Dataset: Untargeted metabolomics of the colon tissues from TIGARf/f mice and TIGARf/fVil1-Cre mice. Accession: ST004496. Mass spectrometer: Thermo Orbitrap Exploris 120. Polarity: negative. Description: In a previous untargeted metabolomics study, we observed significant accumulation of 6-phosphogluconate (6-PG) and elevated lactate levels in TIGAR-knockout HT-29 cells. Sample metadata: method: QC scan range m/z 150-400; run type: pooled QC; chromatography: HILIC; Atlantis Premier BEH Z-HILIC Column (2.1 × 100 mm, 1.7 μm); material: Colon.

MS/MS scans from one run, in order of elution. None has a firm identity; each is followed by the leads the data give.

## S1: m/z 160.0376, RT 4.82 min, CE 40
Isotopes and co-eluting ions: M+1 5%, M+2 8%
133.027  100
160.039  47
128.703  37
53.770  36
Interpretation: Likely formula C5H3N7 ([M-H]-, ion C5H2N7-). A better scan would help confirm this.
Candidates for C5H3N7 [M-H]-, with the chance of each: N#CNc1nc(N)nc(C#N)n1 (in silico) 0.11 | [4-(cyanoamino)-1,3,5-triazin-2-yl]cyanamide, N#CNc1ncnc(NC#N)n1 0.06 | N#Cc1nnc2ncnn2c1N 0.04 | N#Cc1nc(-n2cnnc2)n[nH]1 (in silico) 0.03 | not listed 0.76

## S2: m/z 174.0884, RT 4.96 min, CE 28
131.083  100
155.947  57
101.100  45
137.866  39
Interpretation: Likely formula C6H13N3O3 ([M-H]-, ion C6H12N3O3-). Much of the strong signal is not assigned to this ion.

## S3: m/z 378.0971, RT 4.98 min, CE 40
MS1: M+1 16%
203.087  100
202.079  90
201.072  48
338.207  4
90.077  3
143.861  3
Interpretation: Candidate ion formulas, none certain: C21H16NO6- 0.24.

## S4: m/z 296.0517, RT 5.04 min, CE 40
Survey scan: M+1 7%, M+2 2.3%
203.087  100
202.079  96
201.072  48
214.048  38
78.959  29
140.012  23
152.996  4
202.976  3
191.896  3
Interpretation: Candidate ion formulas, none certain: C13H15NO3PS- 0.13.

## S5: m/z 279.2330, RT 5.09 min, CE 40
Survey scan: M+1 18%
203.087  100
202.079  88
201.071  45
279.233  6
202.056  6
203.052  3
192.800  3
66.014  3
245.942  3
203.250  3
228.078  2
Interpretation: Best ion formula, uncertain: C18H31O2-. Much of the strong signal is not assigned to this ion.

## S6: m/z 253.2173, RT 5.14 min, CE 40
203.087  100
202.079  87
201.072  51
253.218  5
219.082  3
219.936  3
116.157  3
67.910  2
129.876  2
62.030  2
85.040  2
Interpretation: Likely formula C16H30O2 ([M-H]-, ion C16H29O2-). Much of the strong signal is not assigned to this ion. The spectrum may be mixed.

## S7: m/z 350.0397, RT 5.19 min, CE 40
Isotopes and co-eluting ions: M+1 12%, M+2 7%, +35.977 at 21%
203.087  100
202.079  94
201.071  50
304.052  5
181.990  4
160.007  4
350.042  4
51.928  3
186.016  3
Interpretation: Candidate ion formulas, none certain: C17H11ClF2NO3- 0.45.

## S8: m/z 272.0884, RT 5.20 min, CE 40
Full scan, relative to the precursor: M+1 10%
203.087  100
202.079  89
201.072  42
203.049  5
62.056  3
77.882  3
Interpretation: Best ion formula, uncertain: C10H14N3O6-. This spectrum alone may not be enough to confirm it. Much of the strong signal is not assigned to this ion.

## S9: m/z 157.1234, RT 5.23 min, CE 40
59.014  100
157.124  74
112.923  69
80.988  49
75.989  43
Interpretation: Likely formula C9H18O2 ([M-H]-, ion C9H17O2-). The spectrum may be mixed.

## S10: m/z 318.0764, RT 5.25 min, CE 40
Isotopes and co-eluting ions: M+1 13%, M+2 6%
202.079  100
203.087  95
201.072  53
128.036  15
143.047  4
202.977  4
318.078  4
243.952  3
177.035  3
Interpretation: Candidate ion formulas, none certain: C19H12NO4- 0.41.

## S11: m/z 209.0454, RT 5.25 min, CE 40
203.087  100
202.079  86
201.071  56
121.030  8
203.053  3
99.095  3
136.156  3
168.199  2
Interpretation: Best ion formula, uncertain: C10H9O5-. Much of the strong signal is not assigned to this ion. The spectrum may be mixed.

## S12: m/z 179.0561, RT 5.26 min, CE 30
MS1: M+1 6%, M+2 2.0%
179.057  100 precursor
87.009  64 C3H3O3- (C3H8O3 lost)
161.046  56 C6H9O5- (H2O lost)
119.197  23
93.211  22
108.811  22
Interpretation: Likely formula C6H12O6 ([M-H]-, ion C6H11O6-). A better scan would help confirm this.
Candidates for C6H12O6 [M-H]-, with the chance of each: 2,3,4,5-tetrahydroxyhexanoic acid, CC(O)C(O)C(O)C(O)C(=O)O 0.39 | myo-Inositol, OC1C(O)C(O)C(O)C(O)C1O 0.18 | not listed 0.43

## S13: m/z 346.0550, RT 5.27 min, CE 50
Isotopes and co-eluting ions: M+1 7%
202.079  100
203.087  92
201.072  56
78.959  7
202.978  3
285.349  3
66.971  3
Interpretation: Best ion formula, uncertain: C10H13N5O7P-. Much of the strong signal is not assigned to this ion.

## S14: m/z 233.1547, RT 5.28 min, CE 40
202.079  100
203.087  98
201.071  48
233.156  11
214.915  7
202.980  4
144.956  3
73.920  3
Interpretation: Best ion formula, uncertain: C15H21O2-. Much of the strong signal is not assigned to this ion. The spectrum may be mixed.

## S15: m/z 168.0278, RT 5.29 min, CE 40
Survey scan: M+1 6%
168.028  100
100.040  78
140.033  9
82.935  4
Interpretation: Reads as salt cluster ion (C5H7NO4Na-).

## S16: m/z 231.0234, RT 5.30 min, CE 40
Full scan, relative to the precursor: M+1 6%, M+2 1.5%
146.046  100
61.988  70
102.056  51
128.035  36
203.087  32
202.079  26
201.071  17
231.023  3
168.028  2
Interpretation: Not annotated.

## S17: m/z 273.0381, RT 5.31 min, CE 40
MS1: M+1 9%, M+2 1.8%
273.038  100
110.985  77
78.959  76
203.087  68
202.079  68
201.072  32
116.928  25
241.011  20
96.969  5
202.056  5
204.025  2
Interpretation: Likely formula C7H15O9P ([M-H]-, ion C7H14O9P-).

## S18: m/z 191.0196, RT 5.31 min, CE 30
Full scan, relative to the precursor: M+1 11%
111.009  100 C5H3O3- (CH4O4 lost)
87.009  63 C3H3O3-
76.748  40
Interpretation: [M-H]- of C6H8O7, probably Citric acid, O=C(O)CC(O)(CC(=O)O)C(=O)O. A better scan would help confirm this.
Candidates for C6H8O7 [M-H]-, with the chance of each: Citric acid, O=C(O)CC(O)(CC(=O)O)C(=O)O 0.82 | not listed 0.18

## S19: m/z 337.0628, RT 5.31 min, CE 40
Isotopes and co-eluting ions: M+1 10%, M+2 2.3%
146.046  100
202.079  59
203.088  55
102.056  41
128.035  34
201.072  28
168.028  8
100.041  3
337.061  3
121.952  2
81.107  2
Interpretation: No confident match or formula.

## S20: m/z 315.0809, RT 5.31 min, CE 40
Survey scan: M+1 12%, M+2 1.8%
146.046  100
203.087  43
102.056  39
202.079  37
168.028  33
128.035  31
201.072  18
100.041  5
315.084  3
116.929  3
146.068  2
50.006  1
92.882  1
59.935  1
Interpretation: Unassigned.

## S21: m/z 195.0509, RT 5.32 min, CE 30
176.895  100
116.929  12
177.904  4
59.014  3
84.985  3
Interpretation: Best ion formula, uncertain: C6H11O7-. The spectrum may be mixed.

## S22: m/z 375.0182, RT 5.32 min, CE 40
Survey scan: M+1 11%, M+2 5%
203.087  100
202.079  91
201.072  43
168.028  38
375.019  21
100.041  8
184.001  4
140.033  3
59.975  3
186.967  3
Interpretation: Candidate ion formulas, none certain: C17H11O8S- 0.19; C9H17N2O8P2S- 0.13.

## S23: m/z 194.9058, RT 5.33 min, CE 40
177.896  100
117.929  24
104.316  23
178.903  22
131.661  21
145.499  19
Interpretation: Reads as inorganic or metal-containing ion.

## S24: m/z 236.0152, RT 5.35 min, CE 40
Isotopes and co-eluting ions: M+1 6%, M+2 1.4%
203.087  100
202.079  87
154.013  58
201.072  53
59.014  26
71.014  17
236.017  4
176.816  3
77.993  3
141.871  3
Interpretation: Reads as salt cluster ion (C6H6NO4F3Na-).

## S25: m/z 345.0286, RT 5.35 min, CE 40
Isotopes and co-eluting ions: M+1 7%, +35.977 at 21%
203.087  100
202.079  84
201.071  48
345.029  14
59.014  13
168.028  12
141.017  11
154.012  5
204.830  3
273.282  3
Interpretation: Candidate ion formulas, none certain: C18H15BrFO- 0.24.
